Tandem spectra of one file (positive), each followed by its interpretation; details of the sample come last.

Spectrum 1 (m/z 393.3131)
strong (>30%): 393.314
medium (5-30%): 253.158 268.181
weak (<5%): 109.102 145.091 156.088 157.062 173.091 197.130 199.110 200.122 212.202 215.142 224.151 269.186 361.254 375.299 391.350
Ion formula probably C28H41O+. Elutes at 12.3 min.
Fragment ions: 197.130 = C15H17+; 199.110 = C14H15O+; 215.142 = C15H19O+; 253.158 = C18H21O+; 268.181 = C19H24O+•; 393.314 = C28H41O+ precursor
Chance of each structure for C28H40O [M+H]+: Ergosta-4,6,8(14),22-tetraen-3-one, CC(C)C(C)C=CC(C)C1CCC2=C3C=CC4=CC(=O)CCC4(C)C3CCC21C (0.46); other (0.54)

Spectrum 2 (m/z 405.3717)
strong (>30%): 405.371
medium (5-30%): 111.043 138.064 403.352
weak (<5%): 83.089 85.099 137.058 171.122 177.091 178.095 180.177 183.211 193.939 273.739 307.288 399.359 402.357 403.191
Ion formula probably C27H49O2+. Elutes at 12.6 min.

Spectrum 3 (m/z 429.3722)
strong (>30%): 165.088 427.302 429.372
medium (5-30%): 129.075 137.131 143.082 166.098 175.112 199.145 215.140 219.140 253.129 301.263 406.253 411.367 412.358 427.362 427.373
Ion formula probably C29H49O2+. Elutes at 12.0 min.

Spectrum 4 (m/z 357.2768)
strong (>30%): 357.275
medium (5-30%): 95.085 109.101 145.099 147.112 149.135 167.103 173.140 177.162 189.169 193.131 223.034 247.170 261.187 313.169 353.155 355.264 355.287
Ion formula probably C24H37O2+. May be an in-source fragment. Elutes at 12.3 min.

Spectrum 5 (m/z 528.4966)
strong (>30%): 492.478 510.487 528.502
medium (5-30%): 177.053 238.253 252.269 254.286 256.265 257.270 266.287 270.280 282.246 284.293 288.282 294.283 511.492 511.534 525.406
Mass differences fit H2O to 510.487. Elutes at 12.1 min.

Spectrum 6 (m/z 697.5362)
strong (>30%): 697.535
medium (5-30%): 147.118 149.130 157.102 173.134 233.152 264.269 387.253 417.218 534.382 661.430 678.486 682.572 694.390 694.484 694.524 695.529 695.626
Ion formula probably C42H74NaO6+. This ion alone may not settle the call. Elutes at 12.3 min.

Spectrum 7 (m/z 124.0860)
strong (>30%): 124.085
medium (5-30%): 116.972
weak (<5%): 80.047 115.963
Ion formula probably C6H10N3+. This scan alone may not settle the call. Elutes at 12.3 min.

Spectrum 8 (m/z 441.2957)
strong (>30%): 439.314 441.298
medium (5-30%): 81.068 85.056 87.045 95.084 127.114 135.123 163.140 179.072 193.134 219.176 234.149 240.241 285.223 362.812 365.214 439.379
The ion is C26H42NaO4+. This ion alone may not settle the call. Elutes at 12.2 min.

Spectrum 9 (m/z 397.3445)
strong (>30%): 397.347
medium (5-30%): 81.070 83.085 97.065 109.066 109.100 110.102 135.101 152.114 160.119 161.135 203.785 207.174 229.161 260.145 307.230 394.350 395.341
Ion formula probably C28H45O+. Elutes at 12.5 min.

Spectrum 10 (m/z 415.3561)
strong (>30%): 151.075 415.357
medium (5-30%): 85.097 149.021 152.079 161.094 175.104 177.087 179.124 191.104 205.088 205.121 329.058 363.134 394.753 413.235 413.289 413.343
Ion formula probably C28H47O2+. Elutes at 12.1 min.

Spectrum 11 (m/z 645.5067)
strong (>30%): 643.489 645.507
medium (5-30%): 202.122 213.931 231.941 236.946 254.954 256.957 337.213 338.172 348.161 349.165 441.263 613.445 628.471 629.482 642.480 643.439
No confident match or formula. Elutes at 12.4 min.

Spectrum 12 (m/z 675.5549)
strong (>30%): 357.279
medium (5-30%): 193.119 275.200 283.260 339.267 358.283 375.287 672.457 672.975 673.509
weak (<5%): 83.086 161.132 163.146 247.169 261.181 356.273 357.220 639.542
C42H75O6+; most likely C42H74O6 as [M+H]+. No structure assigned. Elutes at 12.2 min.
Fragment ions: 83.086 = C6H11+; 161.132 = C12H17+; 163.146 = C12H19+; 247.169 = C16H23O2+; 275.200 = C18H27O2+; 283.260 = C18H35O2+; 339.267 = C24H35O+; 357.279 = C24H37O2+; 375.287 = C24H39O3+
Chance of each structure for C42H74O6 [M+H]+: CCCCCCC(O)CCCCCCCCCCC(=O)OC1CCC2(C)C(CCC3C2CC(O)C2(C)C(C(C)CCC(=O)O)CCC32)C1 (in silico) (0.08); CCCCCCC(O)CCCCCCCCCCC(=O)OC1CCC2(C)C(C1)CC(O)C1C2CCC2(C)C(C(C)CCC(=O)O)CCC12 (in silico) (0.06); other (0.86)

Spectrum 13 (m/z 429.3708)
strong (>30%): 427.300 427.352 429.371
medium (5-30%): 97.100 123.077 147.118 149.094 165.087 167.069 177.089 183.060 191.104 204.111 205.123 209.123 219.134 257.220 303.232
The ion is C29H49O2+. This scan alone may not settle the call. Elutes at 12.4 min.

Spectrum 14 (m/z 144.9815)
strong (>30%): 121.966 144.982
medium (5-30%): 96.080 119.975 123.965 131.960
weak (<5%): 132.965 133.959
Reads as inorganic or metal-containing ion. Elutes at 12.6 min.

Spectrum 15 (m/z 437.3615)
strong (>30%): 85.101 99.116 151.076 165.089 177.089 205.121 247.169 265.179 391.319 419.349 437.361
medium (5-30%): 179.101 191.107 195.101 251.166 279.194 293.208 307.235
Ion formula probably C27H49O4+. Elutes at 12.5 min.
Fragment ions: 85.101 = C6H13+; 99.116 = C7H15+; 165.089 = C10H13O2+; 177.089 = C11H13O2+; 191.107 = C12H15O2+; 195.101 = C11H15O3+; 205.121 = C13H17O2+; 265.179 = C16H25O3+; 279.194 = C17H27O3+; 293.208 = C18H29O3+; 391.319 = C25H43O3+ (loss of C2H6O); 419.349 = C27H47O3+ (loss of H2O); 437.361 = C27H49O4+ precursor

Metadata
Organism or sample type: Mus musculus
Acquired on: Bruker impact HD (Q-TOF)
Study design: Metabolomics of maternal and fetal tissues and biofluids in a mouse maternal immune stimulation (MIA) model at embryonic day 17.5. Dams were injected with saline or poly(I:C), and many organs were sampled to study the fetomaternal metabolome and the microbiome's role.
Preparation in this study: Tissue and biofluid extracts analysed by LC-MS/MS on a Bruker impact HD Q-TOF.
Time: embryonic day 17.5
Treatment: poly(I:C) (maternal immune stimulation)
Material: feces
Study: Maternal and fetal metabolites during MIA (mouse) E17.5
Tags: Microbiome, pregnancy, fetomaternal
